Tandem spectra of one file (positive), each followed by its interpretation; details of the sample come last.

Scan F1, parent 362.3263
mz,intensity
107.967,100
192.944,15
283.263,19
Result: Best ion formula, uncertain: C20H44NO4+. Much of the strong signal is not assigned to this ion. Energy setting: 27.5.

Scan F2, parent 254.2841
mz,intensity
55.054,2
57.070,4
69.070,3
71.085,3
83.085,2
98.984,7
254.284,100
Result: Ion formula C17H36N+; adduct and structure open. Energy setting: 27.5.
Peak assignments: 254.284 C17H36N+ precursor; 83.085 C6H11+; 71.085 C5H11+; 69.070 C5H9+; 57.070 C4H9+; 55.054 C4H7+

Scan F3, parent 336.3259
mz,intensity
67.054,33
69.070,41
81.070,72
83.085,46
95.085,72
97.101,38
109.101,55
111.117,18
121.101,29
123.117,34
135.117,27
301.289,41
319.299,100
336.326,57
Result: Tentatively the lipid FA 22:2 amide (C22H41NO, [M+H]+). Energy setting: 27.5.
Peak assignments: 336.326 C22H42NO+ precursor; 319.299 C22H39O+ (loss of NH3); 301.289 C22H37+ (loss of H2O + NH3); 135.117 C10H15+; 111.117 C8H15+; 109.101 C8H13+; 97.101 C7H13+; 95.085 C7H11+; 83.085 C6H11+; 81.070 C6H9+; 69.070 C5H9+; 67.054 C5H7+

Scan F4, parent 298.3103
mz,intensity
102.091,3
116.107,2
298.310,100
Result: Ion formula C19H40NO+; adduct and structure open. Class: Fatty Acyls. May be an in-source fragment. Energy setting: 27.5.
Peak assignments: 298.310 C19H40NO+ precursor; 116.107 C6H14NO+; 102.091 C5H12NO+

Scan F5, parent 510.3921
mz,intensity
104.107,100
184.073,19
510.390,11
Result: Likely the lipid LPC O-18:0 (C26H56NO6P, [M+H]+). Energy setting: 27.5.
Peak assignments: 510.390 C26H57NO6P+ precursor; 104.107 C5H14NO+

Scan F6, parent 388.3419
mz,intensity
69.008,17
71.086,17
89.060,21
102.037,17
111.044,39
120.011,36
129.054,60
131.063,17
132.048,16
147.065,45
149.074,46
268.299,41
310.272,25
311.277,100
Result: Ion formula C22H46NO4+; adduct and structure open. Energy setting: 27.5.

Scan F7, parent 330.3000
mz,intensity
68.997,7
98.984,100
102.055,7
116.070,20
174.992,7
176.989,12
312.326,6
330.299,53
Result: Fragments with one fitting formula: 116.070 C5H10NO2+, 102.055 C4H8NO2+. Energy setting: 27.5.

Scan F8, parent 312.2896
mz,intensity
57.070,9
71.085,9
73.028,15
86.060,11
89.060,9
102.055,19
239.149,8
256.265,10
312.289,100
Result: Best ion formula, uncertain: C19H38NO2+. Energy setting: 27.5.
Peak assignments: 312.289 C19H38NO2+ precursor; 102.055 C4H8NO2+; 86.060 C4H8NO+; 73.028 C3H5O2+; 71.085 C5H11+; 57.070 C4H9+

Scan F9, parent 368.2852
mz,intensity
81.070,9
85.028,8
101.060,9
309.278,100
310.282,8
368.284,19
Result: Fragments with one fitting formula: 101.060 C5H9O2+, 85.028 C4H5O2+, 81.070 C6H9+. Energy setting: 27.5.

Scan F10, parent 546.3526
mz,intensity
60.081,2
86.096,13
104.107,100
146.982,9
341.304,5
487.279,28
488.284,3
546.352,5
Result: Ion C26H54NNaO7P+, likely [M+Na]+ of C26H54NO7P; structure open. Class: Glycerophospholipids. Energy setting: 27.5.
Peak assignments: 546.352 C26H54NNaO7P+ precursor; 487.279 C23H45NaO7P+ (loss of C3H9N); 341.304 C21H41O3+; 146.982 C2H5NaO4P+; 104.107 C5H14NO+; 86.096 C5H12N+

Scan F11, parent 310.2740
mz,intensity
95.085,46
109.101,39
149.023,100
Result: Ion formula C19H36NO2+; adduct and structure open. Energy setting: 27.5.

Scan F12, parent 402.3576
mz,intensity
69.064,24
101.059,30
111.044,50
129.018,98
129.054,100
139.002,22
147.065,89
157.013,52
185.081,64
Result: [M+NH4]+ of C23H44O4; a weak lead is 3-decanoyloxypropyl decanoate, CCCCCCCCCC(=O)OCCCOC(=O)CCCCCCCCC or something close to it. Energy setting: 27.5.
Peak assignments: 147.065 C6H11O4+; 129.054 C6H9O3+; 111.044 C6H7O2+; 101.059 C5H9O2+

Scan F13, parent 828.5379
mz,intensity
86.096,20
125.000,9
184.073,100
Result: Best ion formula, uncertain: C44H79NO11P+. Class: Glycerophospholipids. Energy setting: 27.5.
Peak assignments: 125.000 C2H6O4P+; 86.096 C5H12N+

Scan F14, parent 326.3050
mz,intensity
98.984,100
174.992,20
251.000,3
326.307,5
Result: Ion formula C20H40NO2+; adduct and structure open. Much of the strong signal is not assigned to this ion. Energy setting: 27.5.

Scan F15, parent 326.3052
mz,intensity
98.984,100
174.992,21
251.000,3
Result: Ion formula C20H40NO2+; adduct and structure open. Much of the strong signal is not assigned to this ion. Energy setting: 27.5.
